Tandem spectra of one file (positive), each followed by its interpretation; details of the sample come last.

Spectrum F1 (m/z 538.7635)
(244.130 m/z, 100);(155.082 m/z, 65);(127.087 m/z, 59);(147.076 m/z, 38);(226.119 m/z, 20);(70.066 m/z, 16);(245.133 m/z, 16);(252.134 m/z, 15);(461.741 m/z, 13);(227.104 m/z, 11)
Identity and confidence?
By mass alone: 147.076 C5H11N2O3+, 70.066 C4H8N+. RT 73 s.

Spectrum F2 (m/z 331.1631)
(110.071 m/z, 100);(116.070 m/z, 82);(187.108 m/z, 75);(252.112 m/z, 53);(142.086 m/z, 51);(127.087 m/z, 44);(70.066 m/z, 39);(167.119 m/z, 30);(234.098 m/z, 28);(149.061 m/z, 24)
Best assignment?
Best ion formula, uncertain: C13H23N4O6+. The call may need more than this one scan. RT 68 s.
Annotated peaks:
  234.098: C9H16NO6+ (loss of C4H7N3)
  187.108: C8H15N2O3+
  167.119: C9H15N2O+
  149.061: C9H9O2+
  127.087: C6H11N2O+
  110.071: C5H8N3+
  70.066: C4H8N+

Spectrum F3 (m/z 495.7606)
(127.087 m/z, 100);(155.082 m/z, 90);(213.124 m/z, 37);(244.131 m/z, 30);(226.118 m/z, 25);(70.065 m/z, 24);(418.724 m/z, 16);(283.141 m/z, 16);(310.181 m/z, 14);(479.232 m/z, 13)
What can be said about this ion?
By mass alone: 70.065 C4H8N+. RT 91 s.

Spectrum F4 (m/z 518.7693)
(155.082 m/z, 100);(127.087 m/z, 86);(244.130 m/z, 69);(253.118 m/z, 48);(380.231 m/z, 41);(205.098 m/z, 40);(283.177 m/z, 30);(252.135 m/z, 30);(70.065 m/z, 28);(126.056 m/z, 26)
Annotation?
By mass alone: 70.065 C4H8N+. RT 106 s.

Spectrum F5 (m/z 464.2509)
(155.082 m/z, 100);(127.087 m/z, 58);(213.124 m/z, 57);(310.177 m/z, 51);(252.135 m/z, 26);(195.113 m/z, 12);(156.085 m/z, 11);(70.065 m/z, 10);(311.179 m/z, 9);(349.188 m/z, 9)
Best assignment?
[M+H]+ of C22H33N5O6; probably NCC(=O)N1CCCC1C(=O)N1CCCC1C(=O)N1CCCC1C(=O)N1CCCC1C(=O)O or a near isomer. Class: Polypeptides. RT 77 s.
Annotated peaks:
  349.188: C17H25N4O4+
  310.177: C15H24N3O4+
  252.135: C12H18N3O3+
  213.124: C10H17N2O3+
  195.113: C10H15N2O2+
  155.082: C7H11N2O2+
  127.087: C6H11N2O+
  70.065: C4H8N+
Possible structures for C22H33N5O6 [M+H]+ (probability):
  NCC(=O)N1CCCC1C(=O)N1CCCC1C(=O)N1CCCC1C(=O)N1CCCC1C(=O)O: 74%
  not listed: 26%

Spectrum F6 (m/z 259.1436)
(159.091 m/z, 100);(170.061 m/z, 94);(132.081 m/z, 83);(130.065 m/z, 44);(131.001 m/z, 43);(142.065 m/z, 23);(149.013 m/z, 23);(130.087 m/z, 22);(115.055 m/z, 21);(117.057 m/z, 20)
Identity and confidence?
Ranked ion formulas (unconfirmed): C15H19N2O2+ (82% of fragment height). If right, neutral C15H18N2O2, [M+H]+. If C15H19N2O2+: main product ions: 170.061 C11H8NO+, 159.091 C10H11N2+, 142.065 C10H8N+, 132.081 C9H10N+, 130.087 C6H12NO2+, 130.065 C9H8N+, 115.055 C9H7+. RT 117 s.

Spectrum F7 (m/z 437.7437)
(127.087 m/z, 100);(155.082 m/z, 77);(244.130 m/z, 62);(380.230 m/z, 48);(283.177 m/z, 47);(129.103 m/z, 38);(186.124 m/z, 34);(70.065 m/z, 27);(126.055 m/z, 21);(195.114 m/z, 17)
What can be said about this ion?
By mass alone: 70.065 C4H8N+. RT 88 s.

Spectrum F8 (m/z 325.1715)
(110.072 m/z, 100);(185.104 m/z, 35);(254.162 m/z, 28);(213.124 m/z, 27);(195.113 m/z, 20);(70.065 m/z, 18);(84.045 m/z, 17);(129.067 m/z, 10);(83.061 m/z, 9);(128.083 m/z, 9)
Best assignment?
By mass alone: 84.045 C4H6NO+, 83.061 C4H7N2+, 70.065 C4H8N+. RT 70 s.

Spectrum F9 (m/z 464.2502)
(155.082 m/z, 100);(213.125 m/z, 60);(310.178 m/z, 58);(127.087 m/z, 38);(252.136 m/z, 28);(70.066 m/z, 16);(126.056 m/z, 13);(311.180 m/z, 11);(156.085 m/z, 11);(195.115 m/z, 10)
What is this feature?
[M+H]+ of C22H33N5O6; probably NCC(=O)N1CCCC1C(=O)N1CCCC1C(=O)N1CCCC1C(=O)N1CCCC1C(=O)O or a near isomer. Class: Polypeptides. RT 111 s.
Annotated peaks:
  310.178: C15H24N3O4+
  252.136: C12H18N3O3+
  213.125: C10H17N2O3+
  195.115: C10H15N2O2+
  155.082: C7H11N2O2+
  127.087: C6H11N2O+
  126.056: C6H8NO2+
  70.066: C4H8N+
Possible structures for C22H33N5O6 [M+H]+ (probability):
  NCC(=O)N1CCCC1C(=O)N1CCCC1C(=O)N1CCCC1C(=O)N1CCCC1C(=O)O: 74%
  not listed: 26%

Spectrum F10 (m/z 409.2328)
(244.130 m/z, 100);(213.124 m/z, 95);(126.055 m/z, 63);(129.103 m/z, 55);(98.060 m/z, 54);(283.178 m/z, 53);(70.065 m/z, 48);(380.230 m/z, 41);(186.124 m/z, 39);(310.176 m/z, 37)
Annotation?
By mass alone: 70.065 C4H8N+. Ranked ion formulas (unconfirmed): C21H33N2O6+ (86% of fragment height). RT 70 s.

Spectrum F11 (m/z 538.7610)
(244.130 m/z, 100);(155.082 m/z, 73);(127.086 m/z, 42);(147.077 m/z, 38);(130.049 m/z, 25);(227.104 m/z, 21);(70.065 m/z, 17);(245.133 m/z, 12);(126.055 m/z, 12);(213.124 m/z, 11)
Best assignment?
By mass alone: 70.065 C4H8N+. RT 113 s.

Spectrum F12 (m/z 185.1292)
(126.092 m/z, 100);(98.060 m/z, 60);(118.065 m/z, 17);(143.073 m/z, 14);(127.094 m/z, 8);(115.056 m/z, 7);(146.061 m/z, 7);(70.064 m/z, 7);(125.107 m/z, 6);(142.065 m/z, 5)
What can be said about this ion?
Likely N-[3-(2-oxopyrrolidin-1-yl)propyl]acetamide, CC(=O)NCCCN1CCCC1=O (C9H16N2O2, [M+H]+). Class: Pyrrolidines. RT 78 s.
Annotated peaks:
  126.092: C7H12NO+ (*CCCN1CCCC1=O)
  125.107: C7H13N2+ (loss of C2H4O2)
  118.065: C8H8N+ (loss of CH9NO2)
  98.060: C5H8NO+ (loss of C4H9NO)
  70.064: C4H8N+ pyrrolinium (proline/pyrrolidine immonium)
Possible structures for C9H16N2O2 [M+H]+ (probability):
  N-[3-(2-oxopyrrolidin-1-yl)propyl]acetamide, CC(=O)NCCCN1CCCC1=O: 78%
  not listed: 22%

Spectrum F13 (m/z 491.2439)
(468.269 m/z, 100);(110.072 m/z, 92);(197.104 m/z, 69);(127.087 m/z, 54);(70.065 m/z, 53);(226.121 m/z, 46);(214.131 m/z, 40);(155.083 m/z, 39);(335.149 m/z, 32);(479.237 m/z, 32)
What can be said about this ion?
By mass alone: 70.065 C4H8N+. RT 68 s.

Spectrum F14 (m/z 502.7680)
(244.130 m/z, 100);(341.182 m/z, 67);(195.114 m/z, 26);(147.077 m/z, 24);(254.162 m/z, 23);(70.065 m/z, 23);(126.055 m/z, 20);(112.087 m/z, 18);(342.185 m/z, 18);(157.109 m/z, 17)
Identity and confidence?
By mass alone: 70.065 C4H8N+. RT 80 s.

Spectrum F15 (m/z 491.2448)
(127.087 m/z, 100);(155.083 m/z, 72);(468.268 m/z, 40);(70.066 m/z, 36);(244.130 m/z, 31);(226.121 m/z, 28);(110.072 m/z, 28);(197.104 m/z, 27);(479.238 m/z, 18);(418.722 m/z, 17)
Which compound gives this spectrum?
By mass alone: 70.066 C4H8N+. RT 65 s.

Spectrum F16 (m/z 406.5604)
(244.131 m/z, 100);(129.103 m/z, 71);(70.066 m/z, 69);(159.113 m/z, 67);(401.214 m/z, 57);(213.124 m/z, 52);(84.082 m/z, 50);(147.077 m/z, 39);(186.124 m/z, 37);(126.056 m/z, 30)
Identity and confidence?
By mass alone: 84.082 C5H10N+, 70.066 C4H8N+. RT 119 s.

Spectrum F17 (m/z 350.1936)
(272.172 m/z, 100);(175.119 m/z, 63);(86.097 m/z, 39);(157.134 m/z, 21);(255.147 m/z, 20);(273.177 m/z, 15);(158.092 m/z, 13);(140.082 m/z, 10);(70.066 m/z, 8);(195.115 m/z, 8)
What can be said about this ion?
By mass alone: 86.097 C5H12N+, 70.066 C4H8N+. RT 109 s.

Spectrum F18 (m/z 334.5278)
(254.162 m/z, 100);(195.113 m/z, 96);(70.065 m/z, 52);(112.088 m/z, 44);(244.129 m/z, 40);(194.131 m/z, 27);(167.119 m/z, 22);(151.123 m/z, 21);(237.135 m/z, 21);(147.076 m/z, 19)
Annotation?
By mass alone: 70.065 C4H8N+. RT 77 s.

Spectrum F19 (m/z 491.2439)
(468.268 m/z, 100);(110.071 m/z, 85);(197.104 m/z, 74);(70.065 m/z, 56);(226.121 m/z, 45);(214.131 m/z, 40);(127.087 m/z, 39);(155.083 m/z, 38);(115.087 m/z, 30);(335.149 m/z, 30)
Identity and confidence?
By mass alone: 115.087 C5H11N2O+, 70.065 C4H8N+. RT 70 s.

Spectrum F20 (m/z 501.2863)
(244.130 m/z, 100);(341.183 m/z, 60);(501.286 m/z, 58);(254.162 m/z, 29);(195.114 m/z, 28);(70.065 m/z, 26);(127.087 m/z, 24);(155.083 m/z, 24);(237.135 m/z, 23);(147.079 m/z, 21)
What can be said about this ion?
By mass alone: 70.065 C4H8N+. RT 82 s.

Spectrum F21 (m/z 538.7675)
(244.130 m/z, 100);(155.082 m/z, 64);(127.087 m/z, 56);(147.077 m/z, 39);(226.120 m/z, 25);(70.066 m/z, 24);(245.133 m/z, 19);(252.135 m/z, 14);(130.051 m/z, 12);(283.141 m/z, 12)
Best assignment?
By mass alone: 130.051 C5H8NO3+, 70.066 C4H8N+. RT 72 s.

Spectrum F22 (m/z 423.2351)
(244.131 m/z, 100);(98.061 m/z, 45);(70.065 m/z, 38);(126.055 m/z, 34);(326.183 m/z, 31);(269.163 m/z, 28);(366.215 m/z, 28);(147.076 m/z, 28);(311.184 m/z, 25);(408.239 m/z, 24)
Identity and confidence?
By mass alone: 147.076 C5H11N2O3+, 70.065 C4H8N+. Ranked ion formulas (unconfirmed): C18H35N2O9+ (88% of fragment height). RT 114 s.

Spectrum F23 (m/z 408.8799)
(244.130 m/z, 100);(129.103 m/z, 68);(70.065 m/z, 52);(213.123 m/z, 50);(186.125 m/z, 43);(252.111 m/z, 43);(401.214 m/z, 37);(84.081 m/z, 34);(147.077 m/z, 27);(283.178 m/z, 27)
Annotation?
By mass alone: 84.081 C5H10N+, 70.065 C4H8N+. RT 115 s.

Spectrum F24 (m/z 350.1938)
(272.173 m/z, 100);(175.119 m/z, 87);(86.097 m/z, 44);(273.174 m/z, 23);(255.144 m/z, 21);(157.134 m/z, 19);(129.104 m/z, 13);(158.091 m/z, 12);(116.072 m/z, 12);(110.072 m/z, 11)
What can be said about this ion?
By mass alone: 116.072 C5H10NO2+, 86.097 C5H12N+. RT 106 s.

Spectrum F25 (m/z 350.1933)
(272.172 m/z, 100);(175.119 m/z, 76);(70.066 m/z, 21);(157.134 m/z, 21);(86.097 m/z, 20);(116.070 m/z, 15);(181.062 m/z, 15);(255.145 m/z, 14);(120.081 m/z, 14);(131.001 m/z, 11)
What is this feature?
By mass alone: 120.081 C8H10N+, 86.097 C5H12N+, 70.066 C4H8N+. RT 105 s.

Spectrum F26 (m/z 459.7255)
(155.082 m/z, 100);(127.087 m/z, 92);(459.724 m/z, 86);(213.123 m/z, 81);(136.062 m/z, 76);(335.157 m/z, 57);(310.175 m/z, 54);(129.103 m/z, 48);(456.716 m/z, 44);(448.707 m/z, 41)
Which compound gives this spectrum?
Unassigned. RT 94 s.

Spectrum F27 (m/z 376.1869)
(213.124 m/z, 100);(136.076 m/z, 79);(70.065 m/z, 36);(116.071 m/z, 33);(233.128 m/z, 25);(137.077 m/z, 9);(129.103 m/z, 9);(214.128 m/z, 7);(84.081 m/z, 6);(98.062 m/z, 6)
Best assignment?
[M+H]+ of C19H25N3O5; probably Tyr-Pro-Pro, NC(Cc1ccc(O)cc1)C(=O)N1CCCC1C(=O)N1CCCC1C(=O)O or a near isomer. Class: Polypeptides. RT 97 s.
Annotated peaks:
  233.128: C13H17N2O2+
  213.124: C10H17N2O3+
  136.076: C8H10NO+
  129.103: C6H13N2O+
  116.071: C5H10NO2+
  84.081: C5H10N+
  70.065: C4H8N+
Possible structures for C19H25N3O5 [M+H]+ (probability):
  Tyr-Pro-Pro, NC(Cc1ccc(O)cc1)C(=O)N1CCCC1C(=O)N1CCCC1C(=O)O: 76%
  not listed: 24%

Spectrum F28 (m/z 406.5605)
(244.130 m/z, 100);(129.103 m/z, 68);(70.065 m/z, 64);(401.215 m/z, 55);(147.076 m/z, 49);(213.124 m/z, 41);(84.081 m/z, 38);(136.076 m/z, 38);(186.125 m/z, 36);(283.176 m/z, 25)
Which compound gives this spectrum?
By mass alone: 147.076 C5H11N2O3+, 84.081 C5H10N+, 70.065 C4H8N+. RT 120 s.

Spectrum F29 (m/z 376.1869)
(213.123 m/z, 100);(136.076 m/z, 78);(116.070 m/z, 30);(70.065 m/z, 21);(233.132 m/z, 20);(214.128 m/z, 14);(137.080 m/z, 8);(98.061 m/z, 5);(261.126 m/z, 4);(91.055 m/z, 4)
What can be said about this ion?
[M+H]+ of C19H25N3O5; probably Tyr-Pro-Pro, NC(Cc1ccc(O)cc1)C(=O)N1CCCC1C(=O)N1CCCC1C(=O)O or a near isomer. Class: Polypeptides. RT 95 s.
Annotated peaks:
  233.132: C18H17+
  213.123: C10H17N2O3+
  136.076: C8H10NO+
  116.070: C5H10NO2+
  98.061: C5H8NO+
  70.065: C4H8N+
Possible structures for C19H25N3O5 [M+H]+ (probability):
  Tyr-Pro-Pro, NC(Cc1ccc(O)cc1)C(=O)N1CCCC1C(=O)N1CCCC1C(=O)O: 73%
  not listed: 27%

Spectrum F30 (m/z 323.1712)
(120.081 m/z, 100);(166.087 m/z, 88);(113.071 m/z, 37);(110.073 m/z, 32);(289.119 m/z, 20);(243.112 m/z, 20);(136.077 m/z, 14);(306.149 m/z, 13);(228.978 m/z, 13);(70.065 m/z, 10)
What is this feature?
Likely formula C15H22N4O4 ([M+H]+, ion C15H23N4O4+). RT 87 s.
Annotated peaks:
  243.112: C14H15N2O2+ (loss of CH8N2O2)
  166.087: C9H12NO2+
  136.077: C8H10NO+
  120.081: C8H10N+
  113.071: C5H9N2O+
  110.073: C5H8N3+
  70.065: C4H8N+
Possible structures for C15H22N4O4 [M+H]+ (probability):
  NC(=O)NCCCC(N)C(=O)NC(Cc1ccccc1)C(=O)O (in silico): 21%
  not listed: 79%

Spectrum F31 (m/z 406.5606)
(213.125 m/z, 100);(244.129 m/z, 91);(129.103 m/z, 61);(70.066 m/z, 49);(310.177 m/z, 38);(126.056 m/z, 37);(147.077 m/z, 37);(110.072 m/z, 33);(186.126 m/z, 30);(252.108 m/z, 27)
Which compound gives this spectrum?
By mass alone: 70.066 C4H8N+. RT 113 s.

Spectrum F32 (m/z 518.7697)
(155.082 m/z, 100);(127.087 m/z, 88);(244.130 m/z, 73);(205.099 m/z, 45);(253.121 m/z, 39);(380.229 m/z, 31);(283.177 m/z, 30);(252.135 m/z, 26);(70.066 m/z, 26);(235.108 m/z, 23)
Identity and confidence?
By mass alone: 70.066 C4H8N+. RT 104 s.

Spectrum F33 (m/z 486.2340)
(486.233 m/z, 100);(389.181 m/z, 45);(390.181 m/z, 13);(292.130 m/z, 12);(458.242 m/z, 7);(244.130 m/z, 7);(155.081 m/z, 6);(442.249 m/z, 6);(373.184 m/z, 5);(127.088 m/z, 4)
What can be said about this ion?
[M+Na]+ of C22H33N5O6; probably NCC(=O)N1CCCC1C(=O)N1CCCC1C(=O)N1CCCC1C(=O)N1CCCC1C(=O)O or a near isomer. Class: Polypeptides. RT 83 s.
Annotated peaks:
  486.233: precursor
  458.242: C21H33N5NaO5+ (loss of CO)
  373.184: C17H26N4NaO4+
  127.088: C6H11N2O+
Possible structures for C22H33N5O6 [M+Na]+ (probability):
  NCC(=O)N1CCCC1C(=O)N1CCCC1C(=O)N1CCCC1C(=O)N1CCCC1C(=O)O: 75%
  not listed: 25%

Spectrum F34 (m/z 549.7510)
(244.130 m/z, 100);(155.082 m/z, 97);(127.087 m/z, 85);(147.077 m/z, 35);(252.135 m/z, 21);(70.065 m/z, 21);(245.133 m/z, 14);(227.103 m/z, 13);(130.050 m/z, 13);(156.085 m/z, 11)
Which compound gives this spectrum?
By mass alone: 70.065 C4H8N+. RT 81 s.

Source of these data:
Sample origin: Homo sapiens
Mass spectrometer: maXis
Preparation in this study: Saliva extracted with standard methanol extraction; C18 reversed-phase UHPLC, Bruker maXis Impact, positive mode LC-MS/MS, 12 min gradient.
Time: time point 1
Treatment: before tooth brushing
Extract: methanol
Method: Vials
Material: saliva
Study: SEED - Saliva Metabolomics
MassIVE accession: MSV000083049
